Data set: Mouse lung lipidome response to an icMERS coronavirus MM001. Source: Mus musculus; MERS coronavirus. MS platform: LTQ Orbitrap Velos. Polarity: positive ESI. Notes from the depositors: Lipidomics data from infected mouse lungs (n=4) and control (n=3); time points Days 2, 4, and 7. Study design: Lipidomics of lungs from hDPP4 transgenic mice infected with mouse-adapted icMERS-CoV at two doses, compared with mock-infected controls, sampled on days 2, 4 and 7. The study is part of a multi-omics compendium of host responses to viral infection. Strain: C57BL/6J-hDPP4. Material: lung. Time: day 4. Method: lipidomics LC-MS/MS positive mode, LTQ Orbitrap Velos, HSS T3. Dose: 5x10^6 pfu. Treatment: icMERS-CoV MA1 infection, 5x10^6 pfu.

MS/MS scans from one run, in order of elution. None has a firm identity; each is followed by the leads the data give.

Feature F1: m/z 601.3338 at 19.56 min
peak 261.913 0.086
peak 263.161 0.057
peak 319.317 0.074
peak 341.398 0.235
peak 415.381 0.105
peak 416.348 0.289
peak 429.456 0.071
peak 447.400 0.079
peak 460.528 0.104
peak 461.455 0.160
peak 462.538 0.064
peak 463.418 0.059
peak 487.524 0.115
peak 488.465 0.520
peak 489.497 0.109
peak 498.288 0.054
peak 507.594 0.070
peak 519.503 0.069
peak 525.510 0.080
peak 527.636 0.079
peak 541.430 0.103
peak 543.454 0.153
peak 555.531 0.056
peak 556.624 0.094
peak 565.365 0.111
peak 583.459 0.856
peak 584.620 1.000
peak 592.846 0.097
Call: Best ion formula, uncertain: C27H54O12P+. Another ion of the same compound would help confirm this. Some main peaks are unassigned, so the spectrum may be mixed.

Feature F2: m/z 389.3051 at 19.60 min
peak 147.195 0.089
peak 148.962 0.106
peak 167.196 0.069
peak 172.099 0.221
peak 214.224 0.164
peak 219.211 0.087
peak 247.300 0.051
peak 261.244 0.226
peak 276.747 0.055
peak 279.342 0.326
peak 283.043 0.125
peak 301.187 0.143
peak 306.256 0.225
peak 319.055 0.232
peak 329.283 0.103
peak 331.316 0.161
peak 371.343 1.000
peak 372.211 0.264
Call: Best ion formula, uncertain: C25H41O3+. This scan alone may not settle the call. Some main peaks are unassigned, so the spectrum may be mixed.

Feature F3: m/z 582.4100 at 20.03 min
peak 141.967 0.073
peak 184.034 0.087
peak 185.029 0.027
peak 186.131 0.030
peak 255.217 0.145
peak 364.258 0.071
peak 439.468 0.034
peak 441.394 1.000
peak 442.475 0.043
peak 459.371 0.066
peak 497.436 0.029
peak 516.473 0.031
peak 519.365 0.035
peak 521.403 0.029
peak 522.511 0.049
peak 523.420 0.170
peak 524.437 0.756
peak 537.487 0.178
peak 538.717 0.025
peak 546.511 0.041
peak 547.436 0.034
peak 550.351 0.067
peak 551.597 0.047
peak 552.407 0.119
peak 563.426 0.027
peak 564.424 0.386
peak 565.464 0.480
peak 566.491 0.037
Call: Best ion formula, uncertain: C29H61NO8P+.

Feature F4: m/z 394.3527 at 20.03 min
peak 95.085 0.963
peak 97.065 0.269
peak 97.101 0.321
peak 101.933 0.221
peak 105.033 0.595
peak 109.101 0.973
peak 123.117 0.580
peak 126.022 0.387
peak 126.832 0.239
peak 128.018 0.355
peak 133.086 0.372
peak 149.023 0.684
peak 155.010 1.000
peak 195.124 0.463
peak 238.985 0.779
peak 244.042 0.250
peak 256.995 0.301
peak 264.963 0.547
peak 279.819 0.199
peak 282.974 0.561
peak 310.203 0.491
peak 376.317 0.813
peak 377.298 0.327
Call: Best ion formula, uncertain: C21H48NO5+. Another ion of the same compound would help confirm this.

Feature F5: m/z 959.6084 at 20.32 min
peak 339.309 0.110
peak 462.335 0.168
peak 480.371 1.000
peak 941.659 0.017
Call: Tentatively the lipid LPE 18:1 (C23H46NO7P, [2M+H]+). Another ion of the same compound would help confirm this. Confidence 0.52.

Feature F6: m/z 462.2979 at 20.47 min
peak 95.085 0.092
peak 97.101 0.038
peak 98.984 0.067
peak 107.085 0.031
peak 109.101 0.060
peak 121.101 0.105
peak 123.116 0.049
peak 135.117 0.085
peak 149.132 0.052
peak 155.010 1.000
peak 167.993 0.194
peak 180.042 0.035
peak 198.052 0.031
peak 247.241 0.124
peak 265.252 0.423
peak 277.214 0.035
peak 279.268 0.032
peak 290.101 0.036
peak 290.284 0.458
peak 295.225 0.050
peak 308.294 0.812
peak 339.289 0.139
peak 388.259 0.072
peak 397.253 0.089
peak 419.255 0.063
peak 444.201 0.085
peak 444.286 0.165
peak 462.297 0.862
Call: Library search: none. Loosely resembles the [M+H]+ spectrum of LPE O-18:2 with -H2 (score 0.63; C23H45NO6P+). Tentative formulas, best first: C23H45NO6P+, score 0.88. If right, neutral C23H44NO6P, [M+H]+. Under C23H45NO6P+: main product ions: 444.286 C23H43NO5P+, 419.255 C21H40O6P+, 388.259 C20H39NO4P+, 339.289 C21H39O3+, 308.294 C20H38NO+, 295.225 C18H31O3+, 290.284 C20H36N+, 265.252 C18H33O+, 247.241 C18H31+, 155.010 C3H8O5P+, 149.132 C11H17+, 135.117 C10H15+, 123.116 C9H15+, 121.101 C9H13+, 109.101 C8H13+, 98.984 H4O4P+, 95.085 C7H11+. Losses from the precursor: H2O to 444.286.

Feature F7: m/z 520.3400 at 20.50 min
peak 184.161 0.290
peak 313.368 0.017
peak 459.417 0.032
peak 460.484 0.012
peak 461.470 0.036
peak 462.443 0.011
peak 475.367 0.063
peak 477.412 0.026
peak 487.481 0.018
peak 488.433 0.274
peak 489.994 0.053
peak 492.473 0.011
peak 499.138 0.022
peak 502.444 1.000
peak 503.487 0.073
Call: Best ion formula, uncertain: C26H51NO7P+. This scan alone may not settle the call. Some main peaks are unassigned, so the spectrum may be mixed.

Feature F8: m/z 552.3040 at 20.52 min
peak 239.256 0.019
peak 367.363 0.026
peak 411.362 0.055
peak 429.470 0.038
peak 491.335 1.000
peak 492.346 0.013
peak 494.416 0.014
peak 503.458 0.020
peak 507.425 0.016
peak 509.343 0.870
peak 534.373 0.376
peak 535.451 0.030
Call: Composition C27H48NNaO7P+; not identified further. This scan alone may not settle the call.

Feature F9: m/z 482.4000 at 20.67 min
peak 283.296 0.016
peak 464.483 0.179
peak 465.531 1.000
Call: Best ion formula, uncertain: C25H56NO7+. This scan alone may not settle the call. Some main peaks are unassigned, so the spectrum may be mixed.

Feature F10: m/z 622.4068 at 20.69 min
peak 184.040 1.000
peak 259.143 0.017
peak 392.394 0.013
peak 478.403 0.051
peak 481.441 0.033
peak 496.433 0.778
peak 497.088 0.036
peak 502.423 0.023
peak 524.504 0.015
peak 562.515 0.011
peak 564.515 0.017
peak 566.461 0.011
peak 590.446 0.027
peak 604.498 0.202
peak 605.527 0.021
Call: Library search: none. Tentative formulas, best first: C31H61NO9P+, score 0.22.

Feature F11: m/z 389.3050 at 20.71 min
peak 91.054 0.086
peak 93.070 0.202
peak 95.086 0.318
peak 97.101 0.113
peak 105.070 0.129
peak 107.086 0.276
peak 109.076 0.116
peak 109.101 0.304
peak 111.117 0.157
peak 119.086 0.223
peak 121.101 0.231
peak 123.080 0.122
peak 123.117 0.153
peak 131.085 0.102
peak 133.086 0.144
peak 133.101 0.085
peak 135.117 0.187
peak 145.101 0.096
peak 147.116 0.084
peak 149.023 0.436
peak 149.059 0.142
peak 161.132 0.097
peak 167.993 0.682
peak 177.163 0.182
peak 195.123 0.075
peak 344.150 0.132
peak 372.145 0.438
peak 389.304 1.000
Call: Composition C25H41O3+; not identified further. Confidence 0.92.
Annotated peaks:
389.304 C25H41O3+ (precursor)
177.163 C13H21+
161.132 C12H17+
149.059 C9H9O2+
149.023 C8H5O3+
147.116 C11H15+
145.101 C11H13+
135.117 C10H15+
133.101 C10H13+
131.085 C10H11+
123.117 C9H15+
123.080 C8H11O+
121.101 C9H13+
119.086 C9H11+
111.117 C8H15+
109.101 C8H13+
107.086 C8H11+
105.070 C8H9+
97.101 C7H13+
95.086 C7H11+
93.070 C7H9+
91.054 C7H7+

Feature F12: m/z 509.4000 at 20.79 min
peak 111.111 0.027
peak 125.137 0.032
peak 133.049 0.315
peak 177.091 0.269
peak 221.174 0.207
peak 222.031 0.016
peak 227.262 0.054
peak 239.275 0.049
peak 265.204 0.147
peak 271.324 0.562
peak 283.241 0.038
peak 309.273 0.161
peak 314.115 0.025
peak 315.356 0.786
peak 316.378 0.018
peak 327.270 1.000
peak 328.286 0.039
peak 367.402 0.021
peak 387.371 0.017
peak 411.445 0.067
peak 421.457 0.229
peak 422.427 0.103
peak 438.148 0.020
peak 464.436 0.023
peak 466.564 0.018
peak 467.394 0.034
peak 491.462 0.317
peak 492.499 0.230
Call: Best ion formula, uncertain: C27H57O8+. This scan alone may not settle the call. Some main peaks are unassigned, so the spectrum may be mixed.

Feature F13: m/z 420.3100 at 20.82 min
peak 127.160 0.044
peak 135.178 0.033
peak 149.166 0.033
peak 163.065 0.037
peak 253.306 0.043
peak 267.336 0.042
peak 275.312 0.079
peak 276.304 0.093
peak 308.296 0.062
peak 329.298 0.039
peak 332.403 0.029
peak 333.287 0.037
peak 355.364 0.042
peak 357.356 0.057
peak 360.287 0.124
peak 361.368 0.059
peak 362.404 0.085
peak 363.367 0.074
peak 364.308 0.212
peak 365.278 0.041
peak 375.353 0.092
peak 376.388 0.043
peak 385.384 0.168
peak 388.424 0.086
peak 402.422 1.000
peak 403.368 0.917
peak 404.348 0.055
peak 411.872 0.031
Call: Best ion formula, uncertain: C25H42NO4+.

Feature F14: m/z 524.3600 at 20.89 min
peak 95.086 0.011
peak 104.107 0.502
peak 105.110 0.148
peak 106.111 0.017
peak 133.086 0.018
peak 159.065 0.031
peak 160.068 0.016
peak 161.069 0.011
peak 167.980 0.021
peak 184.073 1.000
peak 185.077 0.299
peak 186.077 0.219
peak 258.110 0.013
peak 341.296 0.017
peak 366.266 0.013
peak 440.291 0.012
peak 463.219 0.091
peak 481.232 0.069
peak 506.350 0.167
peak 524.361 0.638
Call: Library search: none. No confident formula. Losses from the precursor: H2O to 506.350. Fragments with one fitting formula: 104.107 C5H14NO+.

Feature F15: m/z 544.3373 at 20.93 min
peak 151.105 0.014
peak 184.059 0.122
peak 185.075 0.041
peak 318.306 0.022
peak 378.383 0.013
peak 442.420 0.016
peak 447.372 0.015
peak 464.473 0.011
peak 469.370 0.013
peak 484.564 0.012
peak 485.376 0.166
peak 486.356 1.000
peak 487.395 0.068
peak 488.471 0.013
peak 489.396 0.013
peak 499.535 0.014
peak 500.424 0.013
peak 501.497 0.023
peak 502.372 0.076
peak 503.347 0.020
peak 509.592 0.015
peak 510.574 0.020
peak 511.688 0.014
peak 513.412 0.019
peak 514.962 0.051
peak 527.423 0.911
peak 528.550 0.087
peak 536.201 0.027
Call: Composition C26H52NNaO7P+; not identified further. This scan alone may not settle the call.
